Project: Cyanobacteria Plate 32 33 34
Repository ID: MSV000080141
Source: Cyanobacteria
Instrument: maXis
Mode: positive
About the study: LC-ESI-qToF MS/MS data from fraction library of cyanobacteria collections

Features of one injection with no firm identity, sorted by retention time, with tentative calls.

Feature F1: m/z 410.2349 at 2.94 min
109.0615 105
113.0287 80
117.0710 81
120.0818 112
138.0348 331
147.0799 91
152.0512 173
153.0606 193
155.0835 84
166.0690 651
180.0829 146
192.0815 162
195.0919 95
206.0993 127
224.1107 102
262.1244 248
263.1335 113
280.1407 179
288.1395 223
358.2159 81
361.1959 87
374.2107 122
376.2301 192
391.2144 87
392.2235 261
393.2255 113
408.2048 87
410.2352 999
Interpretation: Tentative composition C22H36NO4S+. A better scan would help confirm this.

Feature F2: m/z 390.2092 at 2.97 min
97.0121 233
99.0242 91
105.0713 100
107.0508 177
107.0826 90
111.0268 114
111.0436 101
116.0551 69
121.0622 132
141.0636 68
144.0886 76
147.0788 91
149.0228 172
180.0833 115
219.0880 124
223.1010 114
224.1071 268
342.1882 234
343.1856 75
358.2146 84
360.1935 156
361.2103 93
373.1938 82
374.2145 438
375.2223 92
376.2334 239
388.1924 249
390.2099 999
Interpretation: Tentative composition C22H32NO3S+. A better scan would help confirm this.

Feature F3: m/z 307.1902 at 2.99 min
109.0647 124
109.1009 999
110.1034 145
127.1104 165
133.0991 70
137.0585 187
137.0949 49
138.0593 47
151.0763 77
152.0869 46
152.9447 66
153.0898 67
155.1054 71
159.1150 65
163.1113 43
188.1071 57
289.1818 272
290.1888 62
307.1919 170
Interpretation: Ion formula C18H27O4+; adduct and structure open. A better scan would help confirm this.
Chance of each structure for C18H26O4 [M+H]+: CC(=O)C=CC=C(C)C(=O)CC12OC1(C)CC(O)CC2(C)C (0.11) | CC1(C)CCCC(C)(C(=O)CCc2ccoc2)C1CC(=O)O (0.03) | something else (0.86)

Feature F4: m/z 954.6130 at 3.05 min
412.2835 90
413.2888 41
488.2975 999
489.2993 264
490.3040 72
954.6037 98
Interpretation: Ion formula C52H86N2NaO12+; adduct and structure open. The selected precursor is its M+1 isotope peak.

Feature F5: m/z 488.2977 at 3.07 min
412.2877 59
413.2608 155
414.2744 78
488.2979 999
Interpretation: Ion formula C26H43NNaO6+; adduct and structure open. A better scan would help confirm this.

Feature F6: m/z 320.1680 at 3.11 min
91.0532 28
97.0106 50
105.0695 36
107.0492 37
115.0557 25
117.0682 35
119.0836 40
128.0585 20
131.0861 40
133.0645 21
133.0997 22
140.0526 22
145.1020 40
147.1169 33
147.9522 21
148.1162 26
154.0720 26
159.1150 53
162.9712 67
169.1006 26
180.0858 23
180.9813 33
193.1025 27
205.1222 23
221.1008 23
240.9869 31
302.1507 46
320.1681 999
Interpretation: By mass alone: 169.1006 C13H13+, 147.1169 C11H15+, 145.1020 C11H13+, 131.0861 C10H11+, 105.0695 C8H9+.

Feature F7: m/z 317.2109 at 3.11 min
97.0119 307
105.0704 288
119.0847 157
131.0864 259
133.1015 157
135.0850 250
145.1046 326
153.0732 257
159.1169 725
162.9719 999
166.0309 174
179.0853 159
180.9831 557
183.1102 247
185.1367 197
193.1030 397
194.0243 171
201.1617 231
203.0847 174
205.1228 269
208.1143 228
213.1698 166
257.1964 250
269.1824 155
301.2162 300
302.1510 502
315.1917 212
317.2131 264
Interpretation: Peaks explained: 205.1228 C13H17O2+, 159.1169 C12H15+, 133.1015 C10H13+, 131.0864 C10H11+, 119.0847 C9H11+, 105.0704 C8H9+. Tentative composition C20H29O3+. Some main peaks are unassigned, so the spectrum may be mixed.

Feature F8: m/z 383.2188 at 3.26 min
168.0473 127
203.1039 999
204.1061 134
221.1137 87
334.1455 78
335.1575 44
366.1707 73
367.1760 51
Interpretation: Likely Dihydroactinidiolide, CC1(C)CCCC2(C)OC(=O)C=C12 (C11H16O2, [2M+Na]+). This ion alone may not settle the call.

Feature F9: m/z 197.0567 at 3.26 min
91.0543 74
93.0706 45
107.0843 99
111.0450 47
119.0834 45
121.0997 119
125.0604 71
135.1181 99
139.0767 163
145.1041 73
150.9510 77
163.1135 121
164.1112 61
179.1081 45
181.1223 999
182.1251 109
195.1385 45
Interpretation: By mass alone: 125.0604 C7H9O2+, 91.0543 C7H7+.

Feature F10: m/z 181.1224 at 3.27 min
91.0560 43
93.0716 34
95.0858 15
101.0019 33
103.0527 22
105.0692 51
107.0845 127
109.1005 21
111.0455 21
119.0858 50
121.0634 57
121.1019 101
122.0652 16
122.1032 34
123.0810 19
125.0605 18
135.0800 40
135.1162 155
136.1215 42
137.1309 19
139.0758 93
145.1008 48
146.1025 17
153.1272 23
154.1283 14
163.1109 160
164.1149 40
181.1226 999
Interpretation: Peaks explained: 163.1109 C11H15O+, 135.1162 C10H15+, 121.1019 C9H13+, 107.0845 C8H11+. Likely Dihydroactinidiolide, CC1(C)CCCC2(C)OC(=O)C=C12 (C11H16O2, [M+H]+).
Chance of each structure for C11H16O2 [M+H]+: Dihydroactinidiolide, CC1(C)CCCC2(C)OC(=O)C=C12 (0.80) | something else (0.20)

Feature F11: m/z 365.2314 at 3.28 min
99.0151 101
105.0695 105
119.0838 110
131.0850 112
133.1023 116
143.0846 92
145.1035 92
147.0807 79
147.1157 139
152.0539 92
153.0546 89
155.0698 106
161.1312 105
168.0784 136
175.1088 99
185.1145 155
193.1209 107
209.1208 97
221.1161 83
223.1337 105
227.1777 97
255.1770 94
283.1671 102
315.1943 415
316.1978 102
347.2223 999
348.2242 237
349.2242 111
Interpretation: Fragment formulas: 347.2223 C21H31O4+, 315.1943 C20H27O3+, 147.1157 C11H15+, 131.0850 C10H11+. C21H33O5+; most likely C21H32O5 as [M+H]+. No structure assigned.

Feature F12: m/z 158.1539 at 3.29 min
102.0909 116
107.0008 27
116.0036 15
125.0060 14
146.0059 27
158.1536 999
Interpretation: C9H20NO+; most likely C9H19NO as [M+H]+. No structure assigned. A better scan would help confirm this.

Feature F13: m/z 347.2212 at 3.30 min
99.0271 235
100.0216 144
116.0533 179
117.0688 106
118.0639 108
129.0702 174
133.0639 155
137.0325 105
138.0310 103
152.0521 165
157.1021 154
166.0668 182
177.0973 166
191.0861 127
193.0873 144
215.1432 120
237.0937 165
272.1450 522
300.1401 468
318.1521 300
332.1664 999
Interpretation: Tentative composition C21H31O4+. A better scan would help confirm this. Some main peaks are unassigned, so the spectrum may be mixed.

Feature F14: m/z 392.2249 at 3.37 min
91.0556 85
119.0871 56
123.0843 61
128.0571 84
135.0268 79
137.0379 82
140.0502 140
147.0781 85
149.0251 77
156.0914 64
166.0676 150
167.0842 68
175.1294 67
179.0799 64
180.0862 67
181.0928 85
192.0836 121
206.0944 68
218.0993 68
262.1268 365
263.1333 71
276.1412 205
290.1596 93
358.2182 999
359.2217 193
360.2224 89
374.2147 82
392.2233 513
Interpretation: Tentative composition C25H30NO3+. A better scan would help confirm this.

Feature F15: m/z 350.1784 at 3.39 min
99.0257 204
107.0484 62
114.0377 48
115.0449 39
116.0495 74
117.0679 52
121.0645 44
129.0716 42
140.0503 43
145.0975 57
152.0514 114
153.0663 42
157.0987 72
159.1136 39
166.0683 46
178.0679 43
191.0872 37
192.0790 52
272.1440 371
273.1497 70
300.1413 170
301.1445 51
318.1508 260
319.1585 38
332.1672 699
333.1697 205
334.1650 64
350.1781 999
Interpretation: Peaks explained: 332.1672 C19H26NO2S+, 318.1508 C18H24NO2S+, 99.0257 C5H7S+. C19H28NO3S+; most likely C19H27NO3S as [M+H]+. No structure assigned.

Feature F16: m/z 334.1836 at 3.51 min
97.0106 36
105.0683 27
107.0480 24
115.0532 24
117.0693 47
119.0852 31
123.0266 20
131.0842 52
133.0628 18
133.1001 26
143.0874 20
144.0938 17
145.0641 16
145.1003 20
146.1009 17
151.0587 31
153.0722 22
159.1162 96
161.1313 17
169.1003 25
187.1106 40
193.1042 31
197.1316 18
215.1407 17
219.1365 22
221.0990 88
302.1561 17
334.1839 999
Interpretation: Fragments: 221.0990 C13H17OS+, 187.1106 C13H15O+, 159.1162 C12H15+, 117.0693 C9H9+. Tentative composition C19H28NO2S+.

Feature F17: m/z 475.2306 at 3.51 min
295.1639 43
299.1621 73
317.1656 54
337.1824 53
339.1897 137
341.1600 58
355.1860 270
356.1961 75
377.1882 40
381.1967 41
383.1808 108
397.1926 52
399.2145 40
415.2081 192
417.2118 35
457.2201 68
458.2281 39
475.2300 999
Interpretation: Tentative composition C24H36NaO8+.

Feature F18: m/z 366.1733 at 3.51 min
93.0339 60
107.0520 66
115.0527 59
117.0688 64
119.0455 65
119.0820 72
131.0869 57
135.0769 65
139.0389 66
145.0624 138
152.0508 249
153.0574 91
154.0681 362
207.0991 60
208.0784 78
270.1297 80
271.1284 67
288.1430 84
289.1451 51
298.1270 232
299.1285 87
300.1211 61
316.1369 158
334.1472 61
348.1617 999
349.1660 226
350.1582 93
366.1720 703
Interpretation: Fragments: 348.1617 C19H26NO3S+, 298.1270 C18H20NOS+, 154.0681 C8H12NS+. Tentative composition C19H28NO4S+.

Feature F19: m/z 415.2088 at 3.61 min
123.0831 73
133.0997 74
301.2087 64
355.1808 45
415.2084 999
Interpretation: Tentative composition C22H32NaO6+. A better scan would help confirm this.
